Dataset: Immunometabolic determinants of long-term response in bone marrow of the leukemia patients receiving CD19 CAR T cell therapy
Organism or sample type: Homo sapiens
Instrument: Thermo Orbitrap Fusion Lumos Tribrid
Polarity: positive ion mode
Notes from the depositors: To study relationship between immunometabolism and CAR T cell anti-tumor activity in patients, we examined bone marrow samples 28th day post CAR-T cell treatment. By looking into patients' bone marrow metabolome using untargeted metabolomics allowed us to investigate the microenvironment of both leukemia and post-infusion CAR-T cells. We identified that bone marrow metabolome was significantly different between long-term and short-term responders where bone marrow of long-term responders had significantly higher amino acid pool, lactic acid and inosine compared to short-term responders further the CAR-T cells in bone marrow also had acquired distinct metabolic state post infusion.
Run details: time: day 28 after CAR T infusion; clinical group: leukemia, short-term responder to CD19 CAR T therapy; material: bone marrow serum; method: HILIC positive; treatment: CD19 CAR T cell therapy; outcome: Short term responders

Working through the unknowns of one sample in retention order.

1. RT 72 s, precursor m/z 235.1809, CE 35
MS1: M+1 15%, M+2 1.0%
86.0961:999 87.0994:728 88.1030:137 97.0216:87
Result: C14H23N2O+; most likely C14H22N2O as [M+H]+. No structure assigned. (p = 0.77).
Peak formulas, by exact mass: 86.0961 = C5H12N+ (C9H11NO lost)

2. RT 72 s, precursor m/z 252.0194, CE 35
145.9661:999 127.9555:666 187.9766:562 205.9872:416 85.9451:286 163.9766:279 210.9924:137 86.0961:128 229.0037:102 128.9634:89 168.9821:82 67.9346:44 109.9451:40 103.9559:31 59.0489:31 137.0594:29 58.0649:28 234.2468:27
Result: Reads as inorganic or metal-containing ion. (p = 0.80)

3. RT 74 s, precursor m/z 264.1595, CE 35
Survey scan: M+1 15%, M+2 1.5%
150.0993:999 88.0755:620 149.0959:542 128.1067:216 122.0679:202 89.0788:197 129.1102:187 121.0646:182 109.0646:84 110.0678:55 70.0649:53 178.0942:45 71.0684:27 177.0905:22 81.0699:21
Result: C15H22NO3+; most likely C15H21NO3 as [M+H]+. No structure assigned. Some main peaks are unassigned, so the spectrum may be mixed.

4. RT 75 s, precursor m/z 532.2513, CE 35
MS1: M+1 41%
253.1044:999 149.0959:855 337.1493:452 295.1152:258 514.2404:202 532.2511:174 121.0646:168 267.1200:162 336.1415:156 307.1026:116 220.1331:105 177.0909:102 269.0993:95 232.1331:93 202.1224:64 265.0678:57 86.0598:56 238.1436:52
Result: Fragments with one fitting formula: 149.0959 C10H13O+, 121.0646 C8H9O+, 86.0598 C4H8NO+.

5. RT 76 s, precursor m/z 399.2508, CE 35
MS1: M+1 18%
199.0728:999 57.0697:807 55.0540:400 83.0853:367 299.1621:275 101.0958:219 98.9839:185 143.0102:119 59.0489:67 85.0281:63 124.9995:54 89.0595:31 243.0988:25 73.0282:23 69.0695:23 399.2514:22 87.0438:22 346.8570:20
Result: [M+H]+ of C18H39O7P; best candidate, uncertain: Tri(butoxyethyl)phosphate, CCCCOCCOP(=O)(OCCOCCCC)OCCOCCCC. Class: Organic phosphoric acids and derivatives. (p = 0.55).
Possible structures for C18H39O7P [M+H]+ (probability): 55% Tri(butoxyethyl)phosphate, CCCCOCCOP(=O)(OCCOCCCC)OCCOCCCC | 45% other
Peak formulas, by exact mass: 399.2514 = precursor | 199.0728 = C6H16O5P+ | 143.0102 = C2H8O5P+ | 124.9995 = C2H6O4P+ | 101.0958 = C6H13O+ | 98.9839 = H4O4P+ | 85.0281 = C4H5O2+ | 83.0853 = C6H11+ | 59.0489 = C3H7O+ | 57.0697 = C4H9+ | 55.0540 = C4H7+

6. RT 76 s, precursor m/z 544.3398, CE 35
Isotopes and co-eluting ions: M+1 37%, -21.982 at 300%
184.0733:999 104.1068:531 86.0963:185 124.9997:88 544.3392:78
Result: A weak lead: LPC 20:4, C28H50NO7P, [M+H]+. (p = 0.54).
Peak formulas, by exact mass: 544.3392 = precursor | 184.0733 = C5H15NO4P+ | 124.9997 = C2H6O4P+ | 104.1068 = C5H14NO+ | 86.0963 = C5H12N+

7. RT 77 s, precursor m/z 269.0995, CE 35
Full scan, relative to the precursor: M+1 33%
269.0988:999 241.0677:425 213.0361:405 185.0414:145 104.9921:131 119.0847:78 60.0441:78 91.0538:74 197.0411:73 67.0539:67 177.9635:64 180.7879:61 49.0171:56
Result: [M+H]+ of C17H16OS; probably 2,4-Diethyl-thioxanthen-9-one, CCc1cc(CC)c2sc3ccccc3c(=O)c2c1 or a near isomer. Class: Benzothiophenes. (p = 0.88).
Possible structures for C17H16OS [M+H]+ (probability): 44% 2,4-Diethyl-thioxanthen-9-one, CCc1cc(CC)c2sc3ccccc3c(=O)c2c1 | 56% other
Peak formulas, by exact mass: 269.0988 = precursor | 241.0677 = C15H13OS+ (C2H4 lost) | 213.0361 = C13H9OS+ (C4H8 lost) | 197.0411 = C13H9S+ (C4H8O lost) | 185.0414 = C12H9S+ (C5H8O lost) | 119.0847 = C9H11+ (C8H6OS lost) | 91.0538 = C7H7+ (C10H10OS lost) | 67.0539 = C5H7+

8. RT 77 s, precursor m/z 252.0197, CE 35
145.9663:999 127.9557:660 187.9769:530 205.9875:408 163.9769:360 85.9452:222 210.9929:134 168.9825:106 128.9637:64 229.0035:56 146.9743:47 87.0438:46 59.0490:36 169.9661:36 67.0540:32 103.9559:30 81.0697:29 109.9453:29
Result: Reads as inorganic or metal-containing ion. (p = 0.80)

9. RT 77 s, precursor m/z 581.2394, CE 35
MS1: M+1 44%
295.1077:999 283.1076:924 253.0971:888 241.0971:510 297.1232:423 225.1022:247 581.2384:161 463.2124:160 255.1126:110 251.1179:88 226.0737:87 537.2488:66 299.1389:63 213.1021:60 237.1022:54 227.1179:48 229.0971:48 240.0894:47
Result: Tentative composition C33H33N4O6+. (p = 0.56).
Peak formulas, by exact mass: 581.2384 = precursor | 537.2488 = C32H33N4O4+ (CO2 lost) | 463.2124 = C29H27N4O2+ (C4H6O4 lost) | 299.1389 = C17H19N2O3+ | 297.1232 = C17H17N2O3+ | 295.1077 = C17H15N2O3+ | 283.1076 = C16H15N2O3+ | 255.1126 = C15H15N2O2+ | 253.0971 = C15H13N2O2+ | 251.1179 = C16H15N2O+ | 241.0971 = C14H13N2O2+ | 237.1022 = C15H13N2O+ | 229.0971 = C13H13N2O2+ | 227.1179 = C14H15N2O+ | 225.1022 = C14H13N2O+ | 213.1021 = C13H13N2O+

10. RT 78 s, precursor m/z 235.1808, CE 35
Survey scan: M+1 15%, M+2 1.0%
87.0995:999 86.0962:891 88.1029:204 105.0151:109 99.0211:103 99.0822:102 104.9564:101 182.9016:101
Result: C14H23N2O+; most likely C14H22N2O as [M+H]+. No structure assigned. Some main peaks are unassigned, so the spectrum may be mixed.

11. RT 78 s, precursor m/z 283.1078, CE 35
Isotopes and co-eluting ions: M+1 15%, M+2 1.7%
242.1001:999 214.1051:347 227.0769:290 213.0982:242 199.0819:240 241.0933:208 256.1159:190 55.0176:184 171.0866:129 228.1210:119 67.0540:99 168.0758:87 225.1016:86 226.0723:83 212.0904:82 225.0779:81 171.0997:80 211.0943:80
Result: Tentative composition C16H15N2O3+. This spectrum alone may not be enough to confirm it. Some main peaks are unassigned, so the spectrum may be mixed.

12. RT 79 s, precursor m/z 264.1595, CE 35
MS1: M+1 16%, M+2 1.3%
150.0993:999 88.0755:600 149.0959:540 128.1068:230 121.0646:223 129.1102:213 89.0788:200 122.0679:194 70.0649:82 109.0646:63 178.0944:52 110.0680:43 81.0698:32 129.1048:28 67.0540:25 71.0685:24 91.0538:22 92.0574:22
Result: C15H22NO3+; most likely C15H21NO3 as [M+H]+. No structure assigned. Some main peaks are unassigned, so the spectrum may be mixed.

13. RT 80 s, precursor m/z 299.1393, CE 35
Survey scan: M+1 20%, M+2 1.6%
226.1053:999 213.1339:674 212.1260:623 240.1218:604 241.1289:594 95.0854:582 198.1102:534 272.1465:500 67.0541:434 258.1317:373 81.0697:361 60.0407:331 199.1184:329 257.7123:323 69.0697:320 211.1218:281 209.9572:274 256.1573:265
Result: Composition C17H19N2O3+; not identified further. This scan alone may not settle the call. Some main peaks are unassigned, so the spectrum may be mixed.

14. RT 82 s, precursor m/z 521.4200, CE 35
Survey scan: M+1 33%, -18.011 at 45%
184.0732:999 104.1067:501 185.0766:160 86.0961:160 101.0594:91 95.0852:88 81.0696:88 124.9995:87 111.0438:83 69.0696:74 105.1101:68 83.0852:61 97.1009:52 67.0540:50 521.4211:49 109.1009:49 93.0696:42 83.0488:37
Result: Fragments with one fitting formula: 111.0438 C6H7O2+, 104.1067 C5H14NO+, 101.0594 C5H9O2+, 97.1009 C7H13+, 95.0852 C7H11+, 86.0961 C5H12N+, 83.0852 C6H11+, 81.0696 C6H9+, 69.0696 C5H9+. Commonly read as 104.1067 (choline), though other structures fit.

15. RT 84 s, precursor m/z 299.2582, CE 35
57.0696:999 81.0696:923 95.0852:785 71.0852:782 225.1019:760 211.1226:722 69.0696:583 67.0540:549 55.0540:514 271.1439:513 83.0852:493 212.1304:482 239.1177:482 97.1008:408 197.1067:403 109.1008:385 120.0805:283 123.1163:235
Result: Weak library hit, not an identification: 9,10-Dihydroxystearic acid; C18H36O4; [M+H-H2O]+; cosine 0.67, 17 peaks. Ranked ion formulas (unconfirmed): C18H35O3+ 0.36. Fragments with one fitting formula: 123.1163 C9H15+, 109.1008 C8H13+, 97.1008 C7H13+, 95.0852 C7H11+, 83.0852 C6H11+, 81.0696 C6H9+, 71.0852 C5H11+, 69.0696 C5H9+, 67.0540 C5H7+, 57.0696 C4H9+, 55.0540 C4H7+. The spectrum may be mixed.

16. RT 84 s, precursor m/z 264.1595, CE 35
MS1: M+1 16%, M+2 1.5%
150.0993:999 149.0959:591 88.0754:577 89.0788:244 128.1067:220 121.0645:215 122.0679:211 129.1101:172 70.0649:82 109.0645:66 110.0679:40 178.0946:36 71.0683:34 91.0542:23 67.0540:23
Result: C15H22NO3+; most likely C15H21NO3 as [M+H]+. No structure assigned. Some main peaks are unassigned, so the spectrum may be mixed.

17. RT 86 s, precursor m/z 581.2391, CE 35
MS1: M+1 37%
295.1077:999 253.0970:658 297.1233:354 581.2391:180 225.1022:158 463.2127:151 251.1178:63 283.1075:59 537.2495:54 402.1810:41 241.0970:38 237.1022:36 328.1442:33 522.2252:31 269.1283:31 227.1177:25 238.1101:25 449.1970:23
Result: C33H33N4O6+; most likely C33H32N4O6 as [M+H]+. No structure assigned. Class: Tetrapyrroles and derivatives. (p = 0.86).
Peak formulas, by exact mass: 581.2391 = precursor | 537.2495 = C32H33N4O4+ (CO2 lost) | 297.1233 = C17H17N2O3+ | 295.1077 = C17H15N2O3+ | 283.1075 = C16H15N2O3+ | 253.0970 = C15H13N2O2+ | 251.1178 = C16H15N2O+ | 225.1022 = C14H13N2O+

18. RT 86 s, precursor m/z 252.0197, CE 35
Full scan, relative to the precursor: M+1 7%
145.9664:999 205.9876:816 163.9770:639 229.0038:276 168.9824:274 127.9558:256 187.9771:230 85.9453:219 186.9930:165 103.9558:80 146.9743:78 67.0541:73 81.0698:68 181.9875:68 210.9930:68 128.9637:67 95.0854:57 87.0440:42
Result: Reads as inorganic or metal-containing ion. (p = 0.80)

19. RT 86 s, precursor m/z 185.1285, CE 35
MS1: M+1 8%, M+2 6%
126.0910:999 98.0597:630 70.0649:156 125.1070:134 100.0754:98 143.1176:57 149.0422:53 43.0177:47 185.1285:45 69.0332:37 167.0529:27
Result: [M+H]+ of C9H16N2O2; best candidate, uncertain: N-[3-(2-oxopyrrolidin-1-yl)propyl]acetamide, CC(=O)NCCCN1CCCC1=O. Class: Pyrrolidines. (p = 0.61).
Possible structures for C9H16N2O2 [M+H]+ (probability): 61% N-[3-(2-oxopyrrolidin-1-yl)propyl]acetamide, CC(=O)NCCCN1CCCC1=O | 39% other
Peak formulas, by exact mass: 185.1285 = precursor | 143.1176 = C7H15N2O+ (C2H2O lost) | 126.0910 = C7H12NO+ (C2H5NO lost) | 125.1070 = C7H13N2+ (C2H4O2 lost) | 100.0754 = C5H10NO+ (C4H7NO lost) | 98.0597 = C5H8NO+ (C4H9NO lost) | 70.0649 = C4H8N+ (C5H9NO2 lost) | 43.0177 = C2H3O+ (C7H14N2O lost)

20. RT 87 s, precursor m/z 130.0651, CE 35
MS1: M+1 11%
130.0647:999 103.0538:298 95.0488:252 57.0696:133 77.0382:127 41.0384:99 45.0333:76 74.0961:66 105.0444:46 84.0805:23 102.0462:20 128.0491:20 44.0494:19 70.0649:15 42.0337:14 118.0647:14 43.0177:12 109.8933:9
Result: Composition C9H8N+; not identified further.

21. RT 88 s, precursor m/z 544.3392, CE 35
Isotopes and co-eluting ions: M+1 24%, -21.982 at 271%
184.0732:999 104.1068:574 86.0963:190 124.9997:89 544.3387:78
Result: Tentative composition C26H52NNaO7P+. Class: Glycerophospholipids. This ion alone may not settle the call. (p = 0.88).
Peak formulas, by exact mass: 544.3387 = precursor | 104.1068 = C5H14NO+ | 86.0963 = C5H12N+

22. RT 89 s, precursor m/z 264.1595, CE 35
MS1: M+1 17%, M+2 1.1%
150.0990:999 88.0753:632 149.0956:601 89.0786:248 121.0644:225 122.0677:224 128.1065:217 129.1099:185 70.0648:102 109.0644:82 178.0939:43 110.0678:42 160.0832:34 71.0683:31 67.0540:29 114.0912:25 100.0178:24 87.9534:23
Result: C15H22NO3+; most likely C15H21NO3 as [M+H]+. No structure assigned. (p = 0.96).
Possible structures for C15H21NO3 [M+H]+ (probability): 27% 1-(4-methoxyphenyl)-2-methyl-2-morpholin-4-ylpropan-1-one, COc1ccc(C(=O)C(C)(C)N2CCOCC2)cc1 | 5% 1-(3-methoxyphenyl)-2-methyl-2-morpholin-4-ylpropan-1-one, COc1cccc(C(=O)C(C)(C)N2CCOCC2)c1 | 4% 2-(4-methoxyphenyl)-2-methyl-1-morpholin-4-ylpropan-1-one, COc1ccc(C(C)(C)C(=O)N2CCOCC2)cc1 | 64% other
Peak formulas, by exact mass: 149.0956 = C10H13O+ (C5H9NO2 lost) | 128.1065 = C7H14NO+ (C8H8O2 lost) | 121.0644 = C8H9O+ (C7H13NO2 lost) | 109.0644 = C7H9O+ (C8H13NO2 lost) | 88.0753 = C4H10NO+ (C11H12O2 lost) | 70.0648 = C4H8N+ (C11H14O3 lost)

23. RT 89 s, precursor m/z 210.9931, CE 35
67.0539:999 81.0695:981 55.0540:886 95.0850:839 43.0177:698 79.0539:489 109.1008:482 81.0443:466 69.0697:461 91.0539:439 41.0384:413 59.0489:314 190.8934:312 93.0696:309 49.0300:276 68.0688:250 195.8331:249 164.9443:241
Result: Not annotated.

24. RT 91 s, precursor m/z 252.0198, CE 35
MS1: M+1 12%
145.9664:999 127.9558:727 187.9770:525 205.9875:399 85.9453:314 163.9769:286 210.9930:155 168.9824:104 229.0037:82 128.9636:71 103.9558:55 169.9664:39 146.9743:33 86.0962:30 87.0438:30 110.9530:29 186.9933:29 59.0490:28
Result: Reads as inorganic or metal-containing ion. (p = 0.80)

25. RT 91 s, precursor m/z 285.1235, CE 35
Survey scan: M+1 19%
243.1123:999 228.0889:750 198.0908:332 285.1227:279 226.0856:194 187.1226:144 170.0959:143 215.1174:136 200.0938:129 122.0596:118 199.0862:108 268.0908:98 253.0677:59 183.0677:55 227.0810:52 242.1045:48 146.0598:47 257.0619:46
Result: C16H17N2O3+; most likely C16H16N2O3 as [M+H]+. No structure assigned. (p = 0.71).
Peak formulas, by exact mass: 285.1227 = precursor | 243.1123 = C14H15N2O2+ (C2H2O lost) | 228.0889 = C13H12N2O2+• | 227.0810 = C13H11N2O2+ (C3H6O lost) | 226.0856 = C14H12NO2+ (C2H5NO lost) | 215.1174 = C13H15N2O+ (C3H2O2 lost) | 200.0938 = C12H12N2O+• | 199.0862 = C12H11N2O+ (C4H6O2 lost) | 198.0908 = C13H12NO+ (C3H5NO2 lost) | 187.1226 = C12H15N2+ (C4H2O3 lost) | 170.0959 = C12H12N+ (C4H5NO3 lost) | 146.0598 = C9H8NO+ (C7H9NO2 lost) | 122.0596 = C7H8NO+ (C9H9NO2 lost)
